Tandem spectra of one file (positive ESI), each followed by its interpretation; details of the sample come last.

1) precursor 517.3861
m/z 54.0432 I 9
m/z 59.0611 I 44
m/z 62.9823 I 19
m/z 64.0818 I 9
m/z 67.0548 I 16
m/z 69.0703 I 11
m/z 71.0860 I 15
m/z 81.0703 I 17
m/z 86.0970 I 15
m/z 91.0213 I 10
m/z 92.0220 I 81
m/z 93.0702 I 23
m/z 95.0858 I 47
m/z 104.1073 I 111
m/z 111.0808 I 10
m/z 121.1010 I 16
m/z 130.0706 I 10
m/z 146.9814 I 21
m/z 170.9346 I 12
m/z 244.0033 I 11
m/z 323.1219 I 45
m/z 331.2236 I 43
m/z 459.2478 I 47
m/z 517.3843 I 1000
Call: Small ions: 121.1010 C9H13+, 111.0808 C7H11O+, 104.1073 C5H14NO+, 95.0858 C7H11+, 93.0702 C7H9+, 86.0970 C5H12N+, 81.0703 C6H9+, 71.0860 C5H11+, 69.0703 C5H9+, 67.0548 C5H7+. Possible markers: 104.1073 (choline). RT 6.8 min.

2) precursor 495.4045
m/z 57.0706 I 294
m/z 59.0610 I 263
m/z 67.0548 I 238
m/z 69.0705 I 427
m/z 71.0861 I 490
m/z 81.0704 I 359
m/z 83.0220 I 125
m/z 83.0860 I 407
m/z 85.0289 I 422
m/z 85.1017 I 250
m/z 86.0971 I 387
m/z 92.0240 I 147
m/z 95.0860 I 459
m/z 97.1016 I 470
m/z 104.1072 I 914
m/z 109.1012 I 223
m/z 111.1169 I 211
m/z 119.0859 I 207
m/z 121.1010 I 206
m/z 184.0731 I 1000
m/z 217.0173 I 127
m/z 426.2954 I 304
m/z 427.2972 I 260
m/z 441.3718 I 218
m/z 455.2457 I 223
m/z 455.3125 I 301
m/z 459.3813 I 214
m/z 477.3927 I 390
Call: Small ions: 121.1010 C9H13+, 119.0859 C9H11+, 111.1169 C8H15+, 109.1012 C8H13+, 104.1072 C5H14NO+, 97.1016 C7H13+, 95.0860 C7H11+, 92.0240 C4H2N3+, 86.0971 C5H12N+, 85.1017 C6H13+, 85.0289 C4H5O2+, 83.0860 C6H11+, 81.0704 C6H9+, 71.0861 C5H11+, 69.0705 C5H9+, 67.0548 C5H7+. Possible markers: 104.1072 (choline). RT 6.8 min.

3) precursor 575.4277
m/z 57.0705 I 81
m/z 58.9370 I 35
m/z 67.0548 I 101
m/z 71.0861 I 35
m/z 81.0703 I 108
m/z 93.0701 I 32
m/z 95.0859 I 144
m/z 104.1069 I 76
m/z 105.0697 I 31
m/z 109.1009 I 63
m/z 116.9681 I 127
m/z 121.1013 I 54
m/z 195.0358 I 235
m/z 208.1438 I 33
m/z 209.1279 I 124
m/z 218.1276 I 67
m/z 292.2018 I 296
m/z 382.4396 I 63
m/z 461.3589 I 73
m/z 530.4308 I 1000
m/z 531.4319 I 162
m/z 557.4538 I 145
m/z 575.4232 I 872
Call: Small ions: 121.1013 C9H13+, 109.1009 C8H13+, 104.1069 C5H14NO+, 95.0859 C7H11+, 81.0703 C6H9+, 67.0548 C5H7+, 57.0705 C4H9+. RT 6.8 min.

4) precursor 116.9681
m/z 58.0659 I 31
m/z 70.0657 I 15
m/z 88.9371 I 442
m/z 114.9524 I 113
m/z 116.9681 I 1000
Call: Reads as inorganic or metal-containing ion. (p = 0.80). RT 6.8 min.

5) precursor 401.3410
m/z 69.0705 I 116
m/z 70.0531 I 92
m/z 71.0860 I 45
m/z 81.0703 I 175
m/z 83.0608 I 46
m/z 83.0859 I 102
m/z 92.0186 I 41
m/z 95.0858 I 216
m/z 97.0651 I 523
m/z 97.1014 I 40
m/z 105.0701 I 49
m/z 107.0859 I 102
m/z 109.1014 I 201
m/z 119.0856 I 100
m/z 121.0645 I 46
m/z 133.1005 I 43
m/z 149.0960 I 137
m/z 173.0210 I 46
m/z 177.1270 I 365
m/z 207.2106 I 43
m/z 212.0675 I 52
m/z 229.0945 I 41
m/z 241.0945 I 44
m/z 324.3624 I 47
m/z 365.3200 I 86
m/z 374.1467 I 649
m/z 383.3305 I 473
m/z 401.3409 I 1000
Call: Ion C27H45O2+, likely [M+H]+ of C27H44O2; structure open. Class: Steroids and steroid derivatives. (p = 0.90). RT 6.8 min.
Peak formulas, by exact mass: m/z 69.0705 C5H9+; m/z 71.0860 C5H11+; m/z 81.0703 C6H9+; m/z 83.0859 C6H11+; m/z 95.0858 C7H11+; m/z 97.0651 C6H9O+; m/z 97.1014 C7H13+; m/z 105.0701 C8H9+; m/z 107.0859 C8H11+; m/z 109.1014 C8H13+; m/z 119.0856 C9H11+; m/z 121.0645 C8H9O+; m/z 133.1005 C10H13+; m/z 149.0960 C10H13O+; m/z 177.1270 C12H17O+; m/z 207.2106 C15H27+ (C12H18O2 lost); m/z 365.3200 C27H41+ (2 H2O lost); m/z 383.3305 C27H43O+ (H2O lost); m/z 401.3409 C27H45O2+ precursor
Ranked candidates for C27H44O2 [M+H]+: 7-alpha-hydroxy-4-cholesten-3-one, CC(C)CCCC(C)C1CCC2C3C(O)CC4=CC(=O)CCC4(C)C3CCC12C 0.24; CC(C)CCCC(C)C1CCC2C3CCC4=CC(=O)CC(O)C4(C)C3CCC12C 0.05; cholesta-5,7-dien-3beta,4beta-diol, CC(C)CCCC(C)C1CCC2C3=CC=C4C(O)C(O)CCC4(C)C3CCC21C 0.05; CC(C)CCCC(C)C1CCC2C3CCC4(O)C=CC(=O)CC4(C)C3CCC12C 0.04; something else 0.62

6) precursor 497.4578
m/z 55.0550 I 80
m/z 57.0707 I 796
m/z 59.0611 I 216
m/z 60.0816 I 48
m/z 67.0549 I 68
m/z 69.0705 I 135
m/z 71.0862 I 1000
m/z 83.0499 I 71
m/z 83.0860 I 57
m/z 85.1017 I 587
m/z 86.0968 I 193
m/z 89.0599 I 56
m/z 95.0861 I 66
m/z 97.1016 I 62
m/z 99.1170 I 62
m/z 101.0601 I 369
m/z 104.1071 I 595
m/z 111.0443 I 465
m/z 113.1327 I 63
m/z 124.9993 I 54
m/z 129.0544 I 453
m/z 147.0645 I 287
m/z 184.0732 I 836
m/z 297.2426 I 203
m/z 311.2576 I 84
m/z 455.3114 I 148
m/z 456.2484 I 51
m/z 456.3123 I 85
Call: Small ions: 129.0544 C6H9O3+, 113.1327 C8H17+, 111.0443 C6H7O2+, 104.1071 C5H14NO+, 101.0601 C5H9O2+, 99.1170 C7H15+, 97.1016 C7H13+, 95.0861 C7H11+, 89.0599 C4H9O2+, 86.0968 C5H12N+, 85.1017 C6H13+, 83.0860 C6H11+, 71.0862 C5H11+, 69.0705 C5H9+, 67.0549 C5H7+. Possible markers: 104.1071 (choline). RT 6.8 min.

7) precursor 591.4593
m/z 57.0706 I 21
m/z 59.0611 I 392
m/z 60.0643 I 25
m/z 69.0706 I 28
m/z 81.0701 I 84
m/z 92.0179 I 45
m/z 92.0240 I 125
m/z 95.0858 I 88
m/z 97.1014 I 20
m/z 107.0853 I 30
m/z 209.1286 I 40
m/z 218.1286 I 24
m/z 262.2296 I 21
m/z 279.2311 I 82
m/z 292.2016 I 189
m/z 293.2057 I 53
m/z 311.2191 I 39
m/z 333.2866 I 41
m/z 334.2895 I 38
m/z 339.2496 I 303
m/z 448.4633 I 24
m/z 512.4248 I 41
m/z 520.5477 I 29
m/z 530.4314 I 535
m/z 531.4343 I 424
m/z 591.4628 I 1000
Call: Best ion formula, uncertain: C34H64NaO6+. RT 6.8 min.

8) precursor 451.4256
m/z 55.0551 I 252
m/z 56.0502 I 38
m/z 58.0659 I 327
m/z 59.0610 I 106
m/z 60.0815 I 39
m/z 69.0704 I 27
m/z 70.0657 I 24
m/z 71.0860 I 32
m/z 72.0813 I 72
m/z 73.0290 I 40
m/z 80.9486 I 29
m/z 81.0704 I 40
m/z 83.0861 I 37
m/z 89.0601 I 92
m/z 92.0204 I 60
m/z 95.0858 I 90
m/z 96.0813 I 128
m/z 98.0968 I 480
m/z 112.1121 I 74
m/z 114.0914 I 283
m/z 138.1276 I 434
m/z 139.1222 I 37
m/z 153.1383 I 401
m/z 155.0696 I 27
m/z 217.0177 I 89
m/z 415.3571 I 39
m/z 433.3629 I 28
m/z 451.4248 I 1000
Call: Small ions: 138.1276 C9H16N+, 114.0914 C6H12NO+, 112.1121 C7H14N+, 98.0968 C6H12N+, 96.0813 C6H10N+, 95.0858 C7H11+, 89.0601 C4H9O2+, 83.0861 C6H11+, 81.0704 C6H9+, 73.0290 C3H5O2+, 72.0813 C4H10N+, 71.0860 C5H11+, 69.0704 C5H9+, 59.0610 C2H7N2+. Possible markers: 89.0601 (polyethylene glycol unit). RT 6.8 min.

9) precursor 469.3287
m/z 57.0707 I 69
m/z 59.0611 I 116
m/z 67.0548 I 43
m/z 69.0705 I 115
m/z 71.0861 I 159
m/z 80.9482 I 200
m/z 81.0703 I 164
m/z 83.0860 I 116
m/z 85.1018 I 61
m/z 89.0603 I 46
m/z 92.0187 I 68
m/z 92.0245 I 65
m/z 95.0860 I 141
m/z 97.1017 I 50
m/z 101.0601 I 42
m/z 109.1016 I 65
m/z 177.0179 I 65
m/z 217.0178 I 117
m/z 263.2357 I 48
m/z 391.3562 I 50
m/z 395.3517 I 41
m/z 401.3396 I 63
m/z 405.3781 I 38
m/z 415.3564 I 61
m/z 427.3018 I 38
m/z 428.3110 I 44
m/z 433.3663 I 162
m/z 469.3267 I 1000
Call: Small ions: 109.1016 C8H13+, 101.0601 C5H9O2+, 97.1017 C7H13+, 95.0860 C7H11+, 92.0245 C4H2N3+, 89.0603 C4H9O2+, 85.1018 C6H13+, 83.0860 C6H11+, 81.0703 C6H9+, 71.0861 C5H11+, 69.0705 C5H9+, 67.0548 C5H7+. Possible markers: 89.0603 (polyethylene glycol unit). RT 6.8 min.

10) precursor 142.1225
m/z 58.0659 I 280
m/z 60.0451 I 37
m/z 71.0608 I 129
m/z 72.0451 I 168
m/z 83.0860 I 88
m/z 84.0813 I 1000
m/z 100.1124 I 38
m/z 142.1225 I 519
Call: Ion C8H16NO+, likely [M+H]+ of C8H15NO; structure open. (p = 0.72). RT 6.9 min.
Peak formulas, by exact mass: m/z 58.0659 C3H8N+ (C5H8O lost); m/z 72.0451 C3H6NO+ (C5H10 lost); m/z 83.0860 C6H11+ (C2H5NO lost); m/z 84.0813 C5H10N+ (C3H6O lost); m/z 142.1225 C8H16NO+ precursor

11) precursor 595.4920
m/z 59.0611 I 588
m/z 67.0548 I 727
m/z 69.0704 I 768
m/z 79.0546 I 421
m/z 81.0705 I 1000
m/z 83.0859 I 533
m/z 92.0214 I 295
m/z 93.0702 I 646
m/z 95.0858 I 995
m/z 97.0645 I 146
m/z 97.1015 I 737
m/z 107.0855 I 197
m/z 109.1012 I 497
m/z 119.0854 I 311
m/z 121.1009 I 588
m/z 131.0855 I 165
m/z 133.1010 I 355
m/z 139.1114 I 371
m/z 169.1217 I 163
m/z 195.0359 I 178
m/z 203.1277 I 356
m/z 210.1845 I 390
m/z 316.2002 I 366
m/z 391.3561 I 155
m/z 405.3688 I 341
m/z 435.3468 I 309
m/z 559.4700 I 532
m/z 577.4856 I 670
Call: Ion C36H67O6+, likely [M+H]+ of C36H66O6; structure open. (p = 0.87). RT 6.9 min.
Peak formulas, by exact mass: m/z 67.0548 C5H7+; m/z 69.0704 C5H9+; m/z 79.0546 C6H7+; m/z 81.0705 C6H9+; m/z 83.0859 C6H11+; m/z 93.0702 C7H9+; m/z 95.0858 C7H11+; m/z 97.0645 C6H9O+; m/z 97.1015 C7H13+; m/z 107.0855 C8H11+; m/z 109.1012 C8H13+; m/z 119.0854 C9H11+; m/z 121.1009 C9H13+; m/z 131.0855 C10H11+; m/z 133.1010 C10H13+; m/z 139.1114 C9H15O+; m/z 169.1217 C10H17O2+; m/z 203.1277 C10H19O4+; m/z 435.3468 C27H47O4+ (C9H20O2 lost); m/z 577.4856 C36H65O5+ (H2O lost)

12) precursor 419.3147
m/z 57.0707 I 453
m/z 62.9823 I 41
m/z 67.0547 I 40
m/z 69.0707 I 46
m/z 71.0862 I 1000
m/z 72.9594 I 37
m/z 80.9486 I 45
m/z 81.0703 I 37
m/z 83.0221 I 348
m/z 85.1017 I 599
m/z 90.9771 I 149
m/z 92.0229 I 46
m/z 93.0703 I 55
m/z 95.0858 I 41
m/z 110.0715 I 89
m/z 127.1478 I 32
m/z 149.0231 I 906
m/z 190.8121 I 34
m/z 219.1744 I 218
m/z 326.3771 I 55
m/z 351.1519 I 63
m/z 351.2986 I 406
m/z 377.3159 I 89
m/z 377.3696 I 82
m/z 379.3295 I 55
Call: Ion C26H43O4+, likely [M+H]+ of C26H42O4; structure open. Class: Benzene and substituted derivatives. (p = 0.91). RT 6.9 min.
Peak formulas, by exact mass: m/z 57.0707 C4H9+; m/z 67.0547 C5H7+; m/z 69.0707 C5H9+; m/z 71.0862 C5H11+; m/z 85.1017 C6H13+; m/z 93.0703 C7H9+; m/z 95.0858 C7H11+; m/z 149.0231 C8H5O3+; m/z 219.1744 C15H23O+
Ranked candidates for C26H42O4 [M+H]+: Diisononyl phthalate, CC(C)CCCCCCOC(=O)c1ccccc1C(=O)OCCCCCCC(C)C 0.30; Bis(3,5,5-trimethylhexyl) phthalate, CC(CCOC(=O)c1ccccc1C(=O)OCCC(C)CC(C)(C)C)CC(C)(C)C 0.05; bis(2,4-dimethylheptyl) benzene-1,2-dicarboxylate, CCCC(C)CC(C)COC(=O)c1ccccc1C(=O)OCC(C)CC(C)CCC 0.03; something else 0.62

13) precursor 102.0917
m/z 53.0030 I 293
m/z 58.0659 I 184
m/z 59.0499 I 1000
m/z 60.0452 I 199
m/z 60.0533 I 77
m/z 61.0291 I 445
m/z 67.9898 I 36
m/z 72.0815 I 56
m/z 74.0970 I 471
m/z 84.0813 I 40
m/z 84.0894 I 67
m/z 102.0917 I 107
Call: Best ion formula, uncertain: C5H12NO+. (p = 0.90). RT 6.9 min.
Peak formulas, by exact mass: m/z 58.0659 C3H8N+ (C2H4O lost); m/z 59.0499 C3H7O+ (C2H5N lost); m/z 60.0452 C2H6NO+ (C3H6 lost); m/z 72.0815 C4H10N+ (CH2O lost); m/z 74.0970 C4H12N+ (CO lost); m/z 102.0917 C5H12NO+ precursor

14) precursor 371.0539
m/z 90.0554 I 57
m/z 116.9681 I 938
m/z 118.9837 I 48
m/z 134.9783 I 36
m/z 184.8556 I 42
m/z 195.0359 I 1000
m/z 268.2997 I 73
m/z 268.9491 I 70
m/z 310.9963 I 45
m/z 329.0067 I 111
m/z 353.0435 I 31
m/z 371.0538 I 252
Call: Reads as metal adduct ion. (p = 0.78). RT 6.9 min.

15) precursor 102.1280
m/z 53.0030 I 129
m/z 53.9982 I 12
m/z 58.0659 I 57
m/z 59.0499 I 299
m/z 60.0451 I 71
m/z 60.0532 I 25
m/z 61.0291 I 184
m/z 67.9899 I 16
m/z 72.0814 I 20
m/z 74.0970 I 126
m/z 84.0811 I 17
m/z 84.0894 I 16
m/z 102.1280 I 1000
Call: Best ion formula, uncertain: C6H16N+. Possibly formed in the source. RT 6.9 min.

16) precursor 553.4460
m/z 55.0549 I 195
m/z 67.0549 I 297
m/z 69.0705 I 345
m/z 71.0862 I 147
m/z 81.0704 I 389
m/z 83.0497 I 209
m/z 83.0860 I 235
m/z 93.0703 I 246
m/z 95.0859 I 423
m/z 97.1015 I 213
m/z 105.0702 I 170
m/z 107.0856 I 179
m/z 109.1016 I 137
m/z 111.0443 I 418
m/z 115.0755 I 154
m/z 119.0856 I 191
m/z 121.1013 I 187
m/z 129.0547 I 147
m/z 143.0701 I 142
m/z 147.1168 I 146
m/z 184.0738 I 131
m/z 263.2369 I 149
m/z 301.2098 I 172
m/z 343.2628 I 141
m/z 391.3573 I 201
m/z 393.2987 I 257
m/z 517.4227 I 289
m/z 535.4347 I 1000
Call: Small ions: 147.1168 C11H15+, 143.0701 C7H11O3+, 129.0547 C6H9O3+, 121.1013 C9H13+, 119.0856 C9H11+, 115.0755 C6H11O2+, 111.0443 C6H7O2+, 109.1016 C8H13+, 107.0856 C8H11+, 105.0702 C8H9+, 97.1015 C7H13+, 95.0859 C7H11+, 93.0703 C7H9+, 83.0860 C6H11+, 83.0497 C5H7O+, 81.0704 C6H9+, 71.0862 C5H11+, 69.0705 C5H9+, 67.0549 C5H7+. RT 6.9 min.

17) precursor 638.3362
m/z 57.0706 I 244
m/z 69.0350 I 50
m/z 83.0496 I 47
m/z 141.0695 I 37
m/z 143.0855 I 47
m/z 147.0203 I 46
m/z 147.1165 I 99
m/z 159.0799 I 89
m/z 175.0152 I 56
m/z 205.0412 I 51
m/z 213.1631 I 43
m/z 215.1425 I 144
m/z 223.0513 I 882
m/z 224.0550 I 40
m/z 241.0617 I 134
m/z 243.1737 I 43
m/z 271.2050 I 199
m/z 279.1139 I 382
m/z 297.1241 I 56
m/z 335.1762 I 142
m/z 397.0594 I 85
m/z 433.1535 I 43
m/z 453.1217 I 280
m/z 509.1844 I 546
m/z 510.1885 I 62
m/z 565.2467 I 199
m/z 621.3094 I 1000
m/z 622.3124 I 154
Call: Ion formula C33H54NO7P2+; adduct and structure open. RT 6.9 min.

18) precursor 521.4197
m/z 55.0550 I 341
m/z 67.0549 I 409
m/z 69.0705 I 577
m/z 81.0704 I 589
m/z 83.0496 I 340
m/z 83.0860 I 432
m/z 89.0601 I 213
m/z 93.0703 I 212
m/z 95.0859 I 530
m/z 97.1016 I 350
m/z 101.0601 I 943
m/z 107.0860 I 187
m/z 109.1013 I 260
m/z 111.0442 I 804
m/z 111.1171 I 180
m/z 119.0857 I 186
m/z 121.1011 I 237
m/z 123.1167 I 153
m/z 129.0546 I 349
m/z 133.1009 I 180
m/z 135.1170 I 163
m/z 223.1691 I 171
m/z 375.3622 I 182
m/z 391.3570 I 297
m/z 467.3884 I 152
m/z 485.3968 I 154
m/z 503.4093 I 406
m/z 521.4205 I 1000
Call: Neutral losses: C6H10O4 to 375.3622. Small ions: 135.1170 C10H15+, 129.0546 C6H9O3+, 123.1167 C9H15+, 121.1011 C9H13+, 119.0857 C9H11+, 111.1171 C8H15+, 111.0442 C6H7O2+, 109.1013 C8H13+, 107.0860 C8H11+, 101.0601 C5H9O2+, 97.1016 C7H13+, 95.0859 C7H11+, 93.0703 C7H9+, 89.0601 C4H9O2+, 83.0860 C6H11+, 83.0496 C5H7O+, 81.0704 C6H9+, 69.0705 C5H9+, 67.0549 C5H7+. Possible markers: 89.0601 (polyethylene glycol unit). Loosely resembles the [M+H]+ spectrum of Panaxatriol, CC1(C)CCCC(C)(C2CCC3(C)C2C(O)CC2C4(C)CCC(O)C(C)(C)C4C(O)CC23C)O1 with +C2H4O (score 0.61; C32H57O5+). RT 7.0 min.

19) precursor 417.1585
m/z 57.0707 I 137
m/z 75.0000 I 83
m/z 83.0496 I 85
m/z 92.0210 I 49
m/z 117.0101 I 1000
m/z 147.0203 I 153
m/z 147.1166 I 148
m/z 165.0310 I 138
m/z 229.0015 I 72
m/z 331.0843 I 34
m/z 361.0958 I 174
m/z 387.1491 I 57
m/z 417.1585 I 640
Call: Tentatively CC(C)(C)c1ccc(OP2OCC3(COP(O)OC3)CO2)c(C(C)(C)C)c1 or a related isomer (C19H30O6P2, [M+H]+). (p = 0.51). RT 7.0 min.
Peak formulas, by exact mass: m/z 57.0707 C4H9+; m/z 83.0496 C5H7O+; m/z 147.0203 C5H8O3P+; m/z 147.1166 C11H15+; m/z 387.1491 C18H29O5P2+ (CH2O lost); m/z 417.1585 C19H31O6P2+ precursor
Ranked candidates for C19H30O6P2 [M+H]+: CC(C)(C)c1ccc(OP2OCC3(COP(O)OC3)CO2)c(C(C)(C)C)c1 0.42; CCCCOP1OCC2(CO1)COP(Oc1ccc(C(C)(C)C)cc1)OC2 (in silico) 0.03; something else 0.55

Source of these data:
Organism: Homo sapiens
Mass spectrometer: Q-Exactive MS
Study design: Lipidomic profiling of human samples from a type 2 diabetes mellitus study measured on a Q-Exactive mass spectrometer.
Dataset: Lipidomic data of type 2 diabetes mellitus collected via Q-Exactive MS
Keywords: metabolomics
